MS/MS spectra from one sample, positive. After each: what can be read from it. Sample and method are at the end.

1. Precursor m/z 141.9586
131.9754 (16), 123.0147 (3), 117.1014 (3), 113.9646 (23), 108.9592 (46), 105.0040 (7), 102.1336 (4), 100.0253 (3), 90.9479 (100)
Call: Reads as inorganic or metal-containing ion. Estimated probability 0.80. Retention 1.3 min.

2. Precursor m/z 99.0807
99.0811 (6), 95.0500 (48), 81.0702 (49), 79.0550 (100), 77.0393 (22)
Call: Likely formula C6H10O ([M+H]+, ion C6H11O+). Retention 1.2 min.

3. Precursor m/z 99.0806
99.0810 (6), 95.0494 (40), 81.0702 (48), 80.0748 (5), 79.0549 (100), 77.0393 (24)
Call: Likely formula C6H10O ([M+H]+, ion C6H11O+). Retention 0.7 min.

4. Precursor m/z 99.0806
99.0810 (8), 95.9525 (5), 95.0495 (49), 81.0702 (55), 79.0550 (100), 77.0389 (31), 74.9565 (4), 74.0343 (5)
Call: Likely formula C6H10O ([M+H]+, ion C6H11O+). Retention 1.4 min.

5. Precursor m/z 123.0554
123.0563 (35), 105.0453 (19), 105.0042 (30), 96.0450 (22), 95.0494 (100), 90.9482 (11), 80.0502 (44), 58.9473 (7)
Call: The ion is C6H7N2O+. Retention 1.4 min.

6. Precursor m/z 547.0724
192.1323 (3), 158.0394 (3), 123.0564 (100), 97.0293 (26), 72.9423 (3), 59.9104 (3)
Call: Tentative composition C16H25N2O15P2+. Estimated probability 0.82. Retention 0.9 min.
Candidates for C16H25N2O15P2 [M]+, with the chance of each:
  11% NC(=O)c1ccc[n+](C2OC(COC(COP(=O)(O)OP(=O)(O)O)C(O)C(O)C=O)C(O)C2O)c1
  3% NC(=O)c1ccc[n+](C2OC(COP(=O)(O)OP(=O)(O)OCC3OC(O)C(O)C3O)C(O)C2O)c1
  86% not listed
Peak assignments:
  97.0293 C5H5O2+

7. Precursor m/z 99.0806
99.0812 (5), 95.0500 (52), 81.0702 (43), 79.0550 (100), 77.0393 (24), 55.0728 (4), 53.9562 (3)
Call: Likely formula C6H10O ([M+H]+, ion C6H11O+). Retention 1.3 min.

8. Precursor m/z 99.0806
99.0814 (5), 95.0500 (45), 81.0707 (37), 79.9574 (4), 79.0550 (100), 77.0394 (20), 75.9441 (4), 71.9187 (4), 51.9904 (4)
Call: Likely formula C6H10O ([M+H]+, ion C6H11O+). Retention 1.5 min.

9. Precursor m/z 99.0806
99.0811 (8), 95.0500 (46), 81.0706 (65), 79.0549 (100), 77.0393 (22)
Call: Likely formula C6H10O ([M+H]+, ion C6H11O+). Retention 1.5 min.

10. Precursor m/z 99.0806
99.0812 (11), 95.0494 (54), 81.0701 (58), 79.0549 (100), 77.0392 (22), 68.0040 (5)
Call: Likely formula C6H10O ([M+H]+, ion C6H11O+). Retention 1.1 min.

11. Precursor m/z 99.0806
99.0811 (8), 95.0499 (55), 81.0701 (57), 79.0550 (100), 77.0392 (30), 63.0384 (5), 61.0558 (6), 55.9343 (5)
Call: Likely formula C6H10O ([M+H]+, ion C6H11O+). Retention 1.0 min.

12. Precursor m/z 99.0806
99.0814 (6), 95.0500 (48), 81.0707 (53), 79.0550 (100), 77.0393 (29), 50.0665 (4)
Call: Likely formula C6H10O ([M+H]+, ion C6H11O+). Retention 1.0 min.

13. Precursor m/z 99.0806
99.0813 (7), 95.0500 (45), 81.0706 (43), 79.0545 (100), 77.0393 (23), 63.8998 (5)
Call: Likely formula C6H10O ([M+H]+, ion C6H11O+). Retention 0.9 min.

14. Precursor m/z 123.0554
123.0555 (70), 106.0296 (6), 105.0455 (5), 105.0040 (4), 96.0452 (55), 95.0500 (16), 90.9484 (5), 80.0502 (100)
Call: Likely Nicotinamide, NC(=O)c1cccnc1 (C6H6N2O, [M+H]+). Likely class: Pyridines and derivatives. Estimated probability 0.86. Retention 0.8 min.
Candidates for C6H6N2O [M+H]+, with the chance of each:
  86% Nicotinamide, NC(=O)c1cccnc1
  14% not listed
Peak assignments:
  80.0502 C5H6N+ loss of HNCO
  96.0452 C5H6NO+ loss of HCN
  105.0455 C6H5N2+ loss of H2O
  106.0296 C6H4NO+ loss of NH3
  123.0555 C6H7N2O+ precursor

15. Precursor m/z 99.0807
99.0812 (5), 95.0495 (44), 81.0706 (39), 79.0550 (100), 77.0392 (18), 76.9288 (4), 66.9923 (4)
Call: Likely formula C6H10O ([M+H]+, ion C6H11O+). Retention 1.2 min.

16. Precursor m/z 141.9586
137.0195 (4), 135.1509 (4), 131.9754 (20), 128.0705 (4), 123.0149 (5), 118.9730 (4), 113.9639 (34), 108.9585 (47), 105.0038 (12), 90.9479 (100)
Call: Reads as inorganic or metal-containing ion. Estimated probability 0.80. Retention 1.1 min.

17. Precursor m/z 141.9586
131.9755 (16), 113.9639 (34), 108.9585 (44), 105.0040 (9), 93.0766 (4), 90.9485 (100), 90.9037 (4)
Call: Reads as inorganic or metal-containing ion. Estimated probability 0.80. Retention 1.3 min.

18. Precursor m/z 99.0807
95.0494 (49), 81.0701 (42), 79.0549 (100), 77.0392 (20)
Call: Likely formula C6H10O ([M+H]+, ion C6H11O+). Retention 0.8 min.

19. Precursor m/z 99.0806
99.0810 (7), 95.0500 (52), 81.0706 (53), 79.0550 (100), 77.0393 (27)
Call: Likely formula C6H10O ([M+H]+, ion C6H11O+). Retention 1.3 min.

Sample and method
Instrument: Thermo Fusion
Run type: standard
Material: metabolite standards
Study: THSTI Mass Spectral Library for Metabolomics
